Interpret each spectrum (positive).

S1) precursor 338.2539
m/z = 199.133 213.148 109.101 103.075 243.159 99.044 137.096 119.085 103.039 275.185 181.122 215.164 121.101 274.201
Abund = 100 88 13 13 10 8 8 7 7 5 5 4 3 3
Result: Ion C16H36NO6+, likely [M+NH4]+ of C16H32O6; structure open. Much of the strong signal is not assigned to this ion. RT = 561 s

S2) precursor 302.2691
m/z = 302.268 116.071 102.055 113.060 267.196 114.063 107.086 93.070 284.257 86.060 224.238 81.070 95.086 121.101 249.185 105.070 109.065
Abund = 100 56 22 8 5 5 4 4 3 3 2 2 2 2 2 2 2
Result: Likely CCCCCCCCCCCCCNC(C(=O)O)C(C)O or a close isomer (C17H35NO3, [M+H]+). RT = 559 s.
Assigned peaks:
81.070 = C6H9+
86.060 = C4H8NO+
93.070 = C7H9+
95.086 = C7H11+
102.055 = C4H8NO2+
107.086 = C8H11+
113.060 = C6H9O2+
116.071 = C5H10NO2+
121.101 = C9H13+
224.238 = C15H30N+
302.268 = C17H36NO3+ (precursor)

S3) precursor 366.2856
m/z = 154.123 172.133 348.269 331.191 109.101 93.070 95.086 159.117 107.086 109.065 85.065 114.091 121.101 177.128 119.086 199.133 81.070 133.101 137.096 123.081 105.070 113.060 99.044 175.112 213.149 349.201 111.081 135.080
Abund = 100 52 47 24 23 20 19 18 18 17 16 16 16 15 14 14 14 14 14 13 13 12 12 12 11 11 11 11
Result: Fragments with one fitting formula: 159.117 C12H15+, 154.123 C9H16NO+, 137.096 C9H13O+, 135.080 C9H11O+, 133.101 C10H13+, 123.081 C8H11O+, 121.101 C9H13+, 119.086 C9H11+, 114.091 C6H12NO+, 113.060 C6H9O2+, 111.081 C7H11O+, 109.101 C8H13+, 109.065 C7H9O+, 107.086 C8H11+, 105.070 C8H9+, 99.044 C5H7O2+, 95.086 C7H11+, 93.070 C7H9+, 85.065 C5H9O+, 81.070 C6H9+. No formula scored well. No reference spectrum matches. RT = 563 s

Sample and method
Source given for the study: environmental samples
Mass spectrometer: Q Exactive
Study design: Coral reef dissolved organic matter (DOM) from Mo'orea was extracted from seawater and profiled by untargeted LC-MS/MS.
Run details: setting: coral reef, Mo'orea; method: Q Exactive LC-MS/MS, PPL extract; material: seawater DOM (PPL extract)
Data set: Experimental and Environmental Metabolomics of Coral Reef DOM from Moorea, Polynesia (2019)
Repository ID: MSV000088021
